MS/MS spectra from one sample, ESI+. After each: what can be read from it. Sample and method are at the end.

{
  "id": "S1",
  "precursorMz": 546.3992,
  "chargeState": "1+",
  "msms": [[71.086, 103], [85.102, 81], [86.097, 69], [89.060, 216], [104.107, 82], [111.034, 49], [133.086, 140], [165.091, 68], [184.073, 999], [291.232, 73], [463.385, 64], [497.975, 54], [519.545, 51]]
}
Fragments with one fitting formula: 133.086 C6H13O3+, 104.107 C5H14NO+, 89.060 C4H9O2+, 86.097 C5H12N+, 85.102 C6H13+. Often a marker: 89.060 (polyethylene glycol unit); isomers are possible. Retention time: 2.2 min. CE 30.

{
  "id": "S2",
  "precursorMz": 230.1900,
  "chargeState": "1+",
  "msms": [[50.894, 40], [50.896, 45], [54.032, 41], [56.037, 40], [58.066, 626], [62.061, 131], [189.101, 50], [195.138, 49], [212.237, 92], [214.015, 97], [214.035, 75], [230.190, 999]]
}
Best ion formula, uncertain: C16H24N+. (p = 0.66) The spectrum may be mixed. Retention time: 2.2 min. CE 30.
Annotated peaks: 230.190 C16H24N+ (precursor); 58.066 C3H8N+

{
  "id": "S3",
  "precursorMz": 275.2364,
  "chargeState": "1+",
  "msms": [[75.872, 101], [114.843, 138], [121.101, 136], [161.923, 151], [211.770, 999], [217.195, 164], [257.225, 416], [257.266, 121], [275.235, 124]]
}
Composition C19H31O+; not identified further. This ion alone may not settle the call. The spectrum may be mixed. Retention time: 2.2 min. CE 30.

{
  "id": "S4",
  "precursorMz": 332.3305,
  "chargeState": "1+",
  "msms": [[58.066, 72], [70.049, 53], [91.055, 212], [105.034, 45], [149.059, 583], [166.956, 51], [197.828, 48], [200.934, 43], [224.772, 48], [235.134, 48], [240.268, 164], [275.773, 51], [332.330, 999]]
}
[M]+ of C23H42N; probably Benzyl-dimethyl-tetradecylammonium, CCCCCCCCCCCCCC[N+](C)(C)Cc1ccccc1 or a near isomer. Retention time: 2.2 min. CE 30.

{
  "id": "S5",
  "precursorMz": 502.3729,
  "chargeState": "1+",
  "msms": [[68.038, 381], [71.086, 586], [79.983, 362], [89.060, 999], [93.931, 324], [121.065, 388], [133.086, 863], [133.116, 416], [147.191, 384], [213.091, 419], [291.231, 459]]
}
[M+NH4]+ of C27H48O7; best candidate, uncertain: CCCCCCCCCc1ccc(OCCOCCOCCOCCOCCOCCO)cc1. (p = 0.62) The spectrum may be mixed. Retention time: 2.2 min. CE 30.
Ranked candidates for C27H48O7 [M+NH4]+: CCCCCCCCCc1ccc(OCCOCCOCCOCCOCCOCCO)cc1 62%; something else 38%
Annotated peaks: 213.091 C14H13O2+; 121.065 C8H9O+; 71.086 C5H11+

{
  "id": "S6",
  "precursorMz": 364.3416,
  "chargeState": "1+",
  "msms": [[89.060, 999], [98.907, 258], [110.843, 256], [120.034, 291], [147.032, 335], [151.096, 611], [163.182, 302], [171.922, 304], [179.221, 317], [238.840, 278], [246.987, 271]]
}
Best ion formula, uncertain: C20H46NO4+. Much of the strong signal is not assigned to this ion. Retention time: 2.2 min. CE 30.

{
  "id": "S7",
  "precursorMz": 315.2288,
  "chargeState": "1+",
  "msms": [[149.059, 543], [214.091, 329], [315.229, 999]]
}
Composition C19H32NaO2+; not identified further. This ion alone may not settle the call. Retention time: 2.2 min. CE 30.

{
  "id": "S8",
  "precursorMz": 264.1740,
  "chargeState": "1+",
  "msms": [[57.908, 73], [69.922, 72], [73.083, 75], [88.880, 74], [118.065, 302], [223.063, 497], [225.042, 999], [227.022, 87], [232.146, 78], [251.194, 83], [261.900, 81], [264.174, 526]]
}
Reads as siloxane background ion. (p = 0.95) The spectrum may be mixed. Retention time: 2.2 min. CE 30.

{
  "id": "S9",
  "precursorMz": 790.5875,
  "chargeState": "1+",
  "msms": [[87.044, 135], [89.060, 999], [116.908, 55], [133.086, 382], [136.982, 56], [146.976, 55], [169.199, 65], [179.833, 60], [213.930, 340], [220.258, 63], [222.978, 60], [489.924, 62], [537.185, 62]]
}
Best ion formula, uncertain: C39H84NO14+. The call may need more than this one scan. (p = 0.76). Retention time: 2.2 min. CE 30.
Ranked candidates for C39H80O14 [M+NH4]+: CCCCCCCCCCCCCOCCOCCOCCOCCOCCOCCOCCOCCOCCOCCOCCOCCOCCO 19%; CC(C)CCCCCCCCCCOCCOCCOCCOCCOCCOCCOCCOCCOCCOCCOCCOCCOCCO 3%; something else 78%
Annotated peaks: 133.086 C6H13O3+; 89.060 C4H9O2+; 87.044 C4H7O2+

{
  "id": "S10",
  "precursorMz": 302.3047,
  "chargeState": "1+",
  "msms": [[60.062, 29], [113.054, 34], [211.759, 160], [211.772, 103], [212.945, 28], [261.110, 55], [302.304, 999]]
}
Best ion formula, uncertain: C18H40NO2+. Retention time: 2.2 min. CE 30.

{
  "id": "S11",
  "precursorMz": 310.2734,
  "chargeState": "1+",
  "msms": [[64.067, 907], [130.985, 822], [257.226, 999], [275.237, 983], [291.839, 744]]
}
Composition C19H36NO2+; not identified further. Much of the strong signal is not assigned to this ion. Retention time: 2.2 min. CE 30.

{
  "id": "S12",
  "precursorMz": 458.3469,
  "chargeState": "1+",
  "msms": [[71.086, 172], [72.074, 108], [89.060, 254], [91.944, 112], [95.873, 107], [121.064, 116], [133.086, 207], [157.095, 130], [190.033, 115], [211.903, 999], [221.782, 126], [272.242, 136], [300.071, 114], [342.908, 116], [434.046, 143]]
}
Fragments with one fitting formula: 133.086 C6H13O3+, 121.064 C8H9O+, 89.060 C4H9O2+, 71.086 C5H11+. Often a marker: 133.086 (polyethylene glycol unit), 89.060 (polyethylene glycol unit); isomers are possible. Retention time: 2.3 min. CE 30.

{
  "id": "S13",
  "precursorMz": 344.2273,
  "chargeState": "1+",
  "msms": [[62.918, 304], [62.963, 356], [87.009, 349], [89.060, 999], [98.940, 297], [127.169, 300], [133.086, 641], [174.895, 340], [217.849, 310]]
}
[M+NH4]+ of C14H30O8; best candidate, uncertain: heptaethylene glycol, OCCOCCOCCOCCOCCOCCOCCO. Retention time: 2.3 min. CE 30.

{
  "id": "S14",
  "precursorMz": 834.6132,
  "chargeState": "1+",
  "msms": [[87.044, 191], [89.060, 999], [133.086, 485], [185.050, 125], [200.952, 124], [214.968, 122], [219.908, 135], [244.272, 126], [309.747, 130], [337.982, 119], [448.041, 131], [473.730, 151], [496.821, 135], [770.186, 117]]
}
Tentatively CCCCCCCCCCCCCOCCOCCOCCOCCOCCOCCOCCOCCOCCOCCOCCOCCOCCOCCO or a related isomer (C41H84O15, [M+NH4]+). A better scan would help confirm this. (p = 0.62). Retention time: 2.3 min. CE 30.
Ranked candidates for C41H84O15 [M+NH4]+: CCCCCCCCCCCCCOCCOCCOCCOCCOCCOCCOCCOCCOCCOCCOCCOCCOCCOCCO 62%; something else 38%
Annotated peaks: 214.968 C3H3O11+; 200.952 C2HO11+; 133.086 C6H13O3+; 89.060 C4H9O2+; 87.044 C4H7O2+

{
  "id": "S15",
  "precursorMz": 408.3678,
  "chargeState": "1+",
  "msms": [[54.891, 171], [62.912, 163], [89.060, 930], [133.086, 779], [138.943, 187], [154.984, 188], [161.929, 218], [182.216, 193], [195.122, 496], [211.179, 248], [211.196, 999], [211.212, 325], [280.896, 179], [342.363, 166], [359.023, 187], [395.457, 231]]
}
Best ion formula, uncertain: C22H50NO5+. The call may need more than this one scan. Much of the strong signal is not assigned to this ion. Retention time: 2.3 min. CE 30.

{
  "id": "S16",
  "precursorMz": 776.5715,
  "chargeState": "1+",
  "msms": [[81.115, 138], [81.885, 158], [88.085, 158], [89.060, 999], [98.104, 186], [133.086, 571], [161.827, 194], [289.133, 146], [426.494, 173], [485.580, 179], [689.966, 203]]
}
Fragments with one fitting formula: 133.086 C6H13O3+, 89.060 C4H9O2+. Often a marker: 133.086 (polyethylene glycol unit), 89.060 (polyethylene glycol unit); isomers are possible. Retention time: 2.3 min. CE 30.

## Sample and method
Mass spectrometer: Thermo Q Exactive HF-X Orbitrap
Method: reversed phase C30, polarity switching
Run type: pooled QC
Sample: sample source: Plasma VLDL Fraction; material: Blood (plasma); chromatography: Reversed phase; Thermo Accucore C30 (150 x 2.1 mm, 2.6 µm)
Data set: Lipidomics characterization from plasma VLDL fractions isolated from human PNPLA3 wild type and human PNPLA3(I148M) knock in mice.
